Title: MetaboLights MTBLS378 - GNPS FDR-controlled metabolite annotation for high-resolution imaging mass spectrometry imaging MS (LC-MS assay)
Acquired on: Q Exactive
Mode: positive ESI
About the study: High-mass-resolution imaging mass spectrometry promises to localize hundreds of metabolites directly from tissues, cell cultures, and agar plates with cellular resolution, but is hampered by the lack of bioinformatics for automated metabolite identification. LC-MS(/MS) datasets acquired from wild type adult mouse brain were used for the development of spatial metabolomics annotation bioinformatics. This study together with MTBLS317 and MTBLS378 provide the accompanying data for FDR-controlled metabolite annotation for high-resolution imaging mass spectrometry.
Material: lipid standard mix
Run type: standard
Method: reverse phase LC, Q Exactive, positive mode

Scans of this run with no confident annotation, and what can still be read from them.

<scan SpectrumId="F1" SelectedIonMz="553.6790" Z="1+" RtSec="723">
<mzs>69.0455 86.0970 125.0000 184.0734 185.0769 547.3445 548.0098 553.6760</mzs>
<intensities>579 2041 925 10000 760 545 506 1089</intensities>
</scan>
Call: Low-mass fragments fit 86.0970 C5H12N+, 69.0455 C3H5N2+.

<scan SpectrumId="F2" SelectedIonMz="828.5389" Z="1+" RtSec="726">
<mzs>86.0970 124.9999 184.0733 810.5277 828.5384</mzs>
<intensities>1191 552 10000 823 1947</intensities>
<ion>"C5H12N+" "" "" "" "C44H79NO11P+ precursor"</ion>
</scan>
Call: Probably PC 36:5;O3, C44H78NO11P, as [M+H]+. (p = 0.79)

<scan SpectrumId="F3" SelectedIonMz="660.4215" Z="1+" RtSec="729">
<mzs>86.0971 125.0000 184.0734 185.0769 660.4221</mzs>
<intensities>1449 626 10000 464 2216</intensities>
<ion>"C5H12N+" "" "" "" "C34H63NO9P+ precursor"</ion>
</scan>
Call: Tentatively the lipid PC 26:2;O2 (C34H64NO10P, [M+H-H2O]+). (p = 0.51)

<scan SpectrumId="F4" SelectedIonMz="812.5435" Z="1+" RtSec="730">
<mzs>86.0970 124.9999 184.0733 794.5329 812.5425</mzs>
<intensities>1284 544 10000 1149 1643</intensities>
<ion>"C5H12N+" "" "" "" "C44H79NO10P+ precursor"</ion>
</scan>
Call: Ion C44H79NO10P+, likely [M+H]+ of C44H78NO10P; structure open. Class: Glycerophospholipids. (p = 0.71)

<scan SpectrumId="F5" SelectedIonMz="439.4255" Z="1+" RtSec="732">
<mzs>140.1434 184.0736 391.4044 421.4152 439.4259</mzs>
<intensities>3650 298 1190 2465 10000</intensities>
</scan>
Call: Composition C27H55N2O2+; not identified further.

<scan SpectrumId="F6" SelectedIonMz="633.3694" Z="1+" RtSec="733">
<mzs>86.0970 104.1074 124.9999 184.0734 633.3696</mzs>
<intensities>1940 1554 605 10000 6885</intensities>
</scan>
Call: Low-mass fragments fit 104.1074 C5H14NO+, 86.0970 C5H12N+.

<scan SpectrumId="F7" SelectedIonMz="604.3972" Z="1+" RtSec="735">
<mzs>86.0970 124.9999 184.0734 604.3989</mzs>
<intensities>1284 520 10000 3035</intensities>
<ion>"C5H12N+" "" "" "C31H59NO8P+ precursor"</ion>
</scan>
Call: Best ion formula, uncertain: C31H59NO8P+. Class: Glycerophospholipids. (p = 0.86)

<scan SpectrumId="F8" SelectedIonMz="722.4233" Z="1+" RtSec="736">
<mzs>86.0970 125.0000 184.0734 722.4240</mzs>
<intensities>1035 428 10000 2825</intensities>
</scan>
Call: Low-mass fragments fit 86.0970 C5H12N+. Formula candidates: C35H65NO12P+ (86% of fragment height). The first would be C35H64NO12P as [M+H]+.

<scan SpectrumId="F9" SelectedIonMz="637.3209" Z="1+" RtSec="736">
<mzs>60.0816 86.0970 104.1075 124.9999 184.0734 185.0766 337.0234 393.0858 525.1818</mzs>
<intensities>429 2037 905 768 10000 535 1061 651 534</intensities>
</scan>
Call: Low-mass fragments fit 104.1075 C5H14NO+, 86.0970 C5H12N+.

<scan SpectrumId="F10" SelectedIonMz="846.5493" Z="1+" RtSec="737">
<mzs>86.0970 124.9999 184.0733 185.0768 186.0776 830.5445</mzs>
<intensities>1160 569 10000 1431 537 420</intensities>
<ion>"C5H12N+" "" "" "" "" ""</ion>
</scan>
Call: Tentatively the lipid PC 36:4;O4 (C44H80NO12P, [M+H]+). (p = 0.50)

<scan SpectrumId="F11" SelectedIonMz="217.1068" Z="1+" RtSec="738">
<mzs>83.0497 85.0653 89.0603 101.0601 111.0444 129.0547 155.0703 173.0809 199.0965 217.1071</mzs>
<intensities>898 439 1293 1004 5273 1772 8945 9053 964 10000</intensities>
<ion>"C5H7O+" "C5H9O+" "C4H9O2+" "C5H9O2+" "C6H7O2+" "C6H9O3+ (loss of C4H8O2)" "C8H11O3+ (loss of C2H6O2)" "C8H13O4+ (loss of C2H4O)" "C10H15O4+ (loss of H2O)" "C10H17O5+ precursor"</ion>
</scan>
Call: Tentatively Lactone G (AA-DEG), O=C1CCCCC(=O)OCCOCCO1 (C10H16O5, [M+H]+). (p = 0.62).
Structure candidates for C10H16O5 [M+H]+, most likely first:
- Lactone G (AA-DEG), O=C1CCCCC(=O)OCCOCCO1, p=0.62
- not listed, p=0.38

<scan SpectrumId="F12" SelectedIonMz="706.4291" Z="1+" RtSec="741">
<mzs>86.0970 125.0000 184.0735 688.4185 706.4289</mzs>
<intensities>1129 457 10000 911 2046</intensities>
<ion>"C5H12N+" "" "" "C35H63NO10P+ (loss of H2O)" "C35H65NO11P+ precursor"</ion>
</scan>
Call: Best ion formula, uncertain: C35H65NO11P+.

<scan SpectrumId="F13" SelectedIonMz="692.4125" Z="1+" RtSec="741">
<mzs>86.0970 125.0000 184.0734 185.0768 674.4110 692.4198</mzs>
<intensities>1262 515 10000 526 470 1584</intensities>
<ion>"C5H12N+" "" "" "" "" "C34H63NO11P+ precursor"</ion>
</scan>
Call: Ion C34H63NO11P+, likely [M+H]+ of C34H62NO11P; structure open. Class: Glycerophospholipids. (p = 0.88)

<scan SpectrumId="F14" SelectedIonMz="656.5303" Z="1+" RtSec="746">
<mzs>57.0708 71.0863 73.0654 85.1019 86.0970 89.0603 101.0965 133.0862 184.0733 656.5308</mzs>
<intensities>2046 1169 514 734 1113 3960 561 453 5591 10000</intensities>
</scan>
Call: Low-mass fragments fit 133.0862 C6H13O3+, 101.0965 C6H13O+, 89.0603 C4H9O2+, 86.0970 C5H12N+, 85.1019 C6H13+, 73.0654 C4H9O+, 71.0863 C5H11+, 57.0708 C4H9+.

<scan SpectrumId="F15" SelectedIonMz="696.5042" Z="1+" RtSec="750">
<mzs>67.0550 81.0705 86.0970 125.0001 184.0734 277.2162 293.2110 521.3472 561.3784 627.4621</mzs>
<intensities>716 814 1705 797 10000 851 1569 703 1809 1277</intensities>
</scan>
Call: Low-mass fragments fit 86.0970 C5H12N+, 81.0705 C6H9+, 67.0550 C5H7+.

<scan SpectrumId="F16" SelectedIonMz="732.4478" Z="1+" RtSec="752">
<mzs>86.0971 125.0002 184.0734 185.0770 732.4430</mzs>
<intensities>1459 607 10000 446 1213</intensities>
<ion>"C5H12N+" "" "" "" "C37H67NO11P+ precursor"</ion>
</scan>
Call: Best ion formula, uncertain: C37H67NO11P+. (p = 0.65)

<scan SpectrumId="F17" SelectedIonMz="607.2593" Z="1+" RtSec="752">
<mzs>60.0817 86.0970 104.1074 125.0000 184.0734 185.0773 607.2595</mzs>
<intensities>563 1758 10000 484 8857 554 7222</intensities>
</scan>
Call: Low-mass fragments fit 104.1074 C5H14NO+, 86.0970 C5H12N+, 60.0817 C3H10N+.

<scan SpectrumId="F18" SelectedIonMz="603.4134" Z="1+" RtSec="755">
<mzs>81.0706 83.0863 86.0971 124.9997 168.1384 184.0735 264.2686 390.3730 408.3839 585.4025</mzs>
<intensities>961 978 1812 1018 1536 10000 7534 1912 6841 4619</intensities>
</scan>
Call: Low-mass fragments fit 86.0971 C5H12N+, 83.0863 C6H11+, 81.0706 C6H9+.

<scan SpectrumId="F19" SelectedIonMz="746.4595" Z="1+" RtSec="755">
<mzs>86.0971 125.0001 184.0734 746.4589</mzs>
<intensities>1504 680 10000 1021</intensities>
<ion>"C5H12N+" "" "" "C38H69NO11P+ precursor"</ion>
</scan>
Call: Tentatively the lipid PC 30:4;O3 (C38H68NO11P, [M+H]+). (p = 0.85)

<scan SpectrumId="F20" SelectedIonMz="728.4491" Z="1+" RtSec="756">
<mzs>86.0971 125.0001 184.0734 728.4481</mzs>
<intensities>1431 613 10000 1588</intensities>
<ion>"C5H12N+" "" "" "C38H67NO10P+ precursor"</ion>
</scan>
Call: Tentatively the lipid PS 32:4 (C38H66NO10P, [M+H]+). (p = 0.66)

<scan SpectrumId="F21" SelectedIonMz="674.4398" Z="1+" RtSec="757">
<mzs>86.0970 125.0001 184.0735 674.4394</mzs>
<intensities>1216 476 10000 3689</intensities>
<ion>"C5H12N+" "" "" "C35H65NO9P+ precursor"</ion>
</scan>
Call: Best ion formula, uncertain: C35H65NO9P+. Class: Glycerophospholipids. (p = 0.90)

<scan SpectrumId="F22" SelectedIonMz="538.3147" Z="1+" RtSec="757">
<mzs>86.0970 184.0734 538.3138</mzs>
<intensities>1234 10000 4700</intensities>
<ion>"C5H12N+" "" "C25H49NO9P+ precursor"</ion>
</scan>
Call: Tentatively the lipid PC 17:1;O (C25H48NO9P, [M+H]+). (p = 0.55)

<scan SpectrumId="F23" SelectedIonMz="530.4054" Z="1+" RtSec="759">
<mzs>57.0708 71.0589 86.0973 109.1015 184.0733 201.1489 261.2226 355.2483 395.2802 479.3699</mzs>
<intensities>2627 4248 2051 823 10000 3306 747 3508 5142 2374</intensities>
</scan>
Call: Low-mass fragments fit 109.1015 C8H13+, 86.0973 C5H12N+.

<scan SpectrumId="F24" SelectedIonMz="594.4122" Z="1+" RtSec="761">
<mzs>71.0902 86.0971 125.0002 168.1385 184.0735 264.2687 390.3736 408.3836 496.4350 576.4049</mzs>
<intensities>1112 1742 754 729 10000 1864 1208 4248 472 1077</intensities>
<ion>"" "C5H12N+" "" "C10H18NO+" "" "C18H34N+" "C26H48NO+" "" "" "C30H59NO7P+ (loss of H2O)"</ion>
</scan>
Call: Probably PC 22:0, C30H60NO8P, as [M+H]+. (p = 0.79)

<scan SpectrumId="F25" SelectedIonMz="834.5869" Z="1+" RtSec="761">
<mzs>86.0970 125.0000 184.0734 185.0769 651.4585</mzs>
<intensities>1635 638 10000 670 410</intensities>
<ion>"C5H12N+" "" "" "" ""</ion>
</scan>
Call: Tentatively the lipid PC 36:2;O3 (C44H84NO11P, [M+H]+). (p = 0.52)

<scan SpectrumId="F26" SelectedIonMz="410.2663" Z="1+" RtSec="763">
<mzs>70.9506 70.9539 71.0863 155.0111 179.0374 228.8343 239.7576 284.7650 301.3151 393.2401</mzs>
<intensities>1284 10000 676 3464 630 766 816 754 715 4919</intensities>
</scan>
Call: Best ion formula, uncertain: C19H41NO6P+. Some main peaks are unassigned, so the spectrum may be mixed.

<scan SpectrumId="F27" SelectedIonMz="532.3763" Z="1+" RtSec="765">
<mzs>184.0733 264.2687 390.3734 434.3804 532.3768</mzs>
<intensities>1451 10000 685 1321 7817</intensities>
<ion>"" "C18H34N+" "C26H48NO+" "" "C28H55NO6P+ precursor"</ion>
</scan>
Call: Best ion formula, uncertain: C28H55NO6P+. (p = 0.65).
Structure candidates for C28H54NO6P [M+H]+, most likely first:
- CCCCCCCCCCCCCC=CC(O)C(COP1(=O)OCCO1)NC(=O)CCCCCCC, p=0.41
- not listed, p=0.59

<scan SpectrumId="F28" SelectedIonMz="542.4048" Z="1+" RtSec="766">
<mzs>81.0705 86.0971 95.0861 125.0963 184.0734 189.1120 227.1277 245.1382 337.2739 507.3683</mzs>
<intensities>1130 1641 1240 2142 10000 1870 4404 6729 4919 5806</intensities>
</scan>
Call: Low-mass fragments fit 95.0861 C7H11+, 86.0971 C5H12N+, 81.0705 C6H9+.

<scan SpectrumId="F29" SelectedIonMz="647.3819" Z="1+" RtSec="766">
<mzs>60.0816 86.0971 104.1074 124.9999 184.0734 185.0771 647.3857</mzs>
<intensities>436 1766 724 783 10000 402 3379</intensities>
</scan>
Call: Low-mass fragments fit 104.1074 C5H14NO+, 86.0971 C5H12N+. Formula candidates: C35H56N2O7P+ (100% of fragment height).

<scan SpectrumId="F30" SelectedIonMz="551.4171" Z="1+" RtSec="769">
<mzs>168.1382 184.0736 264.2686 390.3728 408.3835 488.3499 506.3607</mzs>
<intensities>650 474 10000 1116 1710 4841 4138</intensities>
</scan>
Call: Ion C28H60N2O6P+, likely [M+NH4]+ of C28H56NO6P; structure open.

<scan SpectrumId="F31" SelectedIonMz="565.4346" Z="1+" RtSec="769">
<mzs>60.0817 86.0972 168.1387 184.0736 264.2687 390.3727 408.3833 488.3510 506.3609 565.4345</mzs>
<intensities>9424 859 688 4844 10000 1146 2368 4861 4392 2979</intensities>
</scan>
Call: Low-mass fragments fit 168.1387 C10H18NO+, 86.0972 C5H12N+, 60.0817 C3H10N+.

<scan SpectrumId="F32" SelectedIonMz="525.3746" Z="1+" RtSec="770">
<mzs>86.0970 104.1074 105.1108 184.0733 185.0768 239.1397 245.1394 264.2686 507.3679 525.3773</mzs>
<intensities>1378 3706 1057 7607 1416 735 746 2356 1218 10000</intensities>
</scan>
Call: Composition C26H55NO7P+; not identified further. Class: Glycerophospholipids. The selected precursor is its M+1 isotope peak. (p = 0.93)

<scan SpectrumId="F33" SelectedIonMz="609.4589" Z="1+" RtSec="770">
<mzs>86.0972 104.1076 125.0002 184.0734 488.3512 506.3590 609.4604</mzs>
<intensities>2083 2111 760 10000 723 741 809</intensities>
<ion>"C5H12N+" "C5H14NO+" "" "" "" "" "C31H66N2O7P+ precursor"</ion>
</scan>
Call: Best ion formula, uncertain: C31H66N2O7P+. (p = 0.80)

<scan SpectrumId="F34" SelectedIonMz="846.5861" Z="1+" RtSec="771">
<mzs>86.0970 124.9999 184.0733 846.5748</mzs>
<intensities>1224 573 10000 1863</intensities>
<ion>"C5H12N+" "" "" ""</ion>
</scan>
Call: Tentatively CCCCCCCCCCCCCCCCC(=O)OC(COC(=O)CCCCCCC1C(O)CC(=O)C1C=CC(O)CCCCC)COP(=O)([O-])OCC[N+](C)(C)C or a related isomer (C45H84NO11P, [M+H]+). Class: Glycerophospholipids. (p = 0.51)
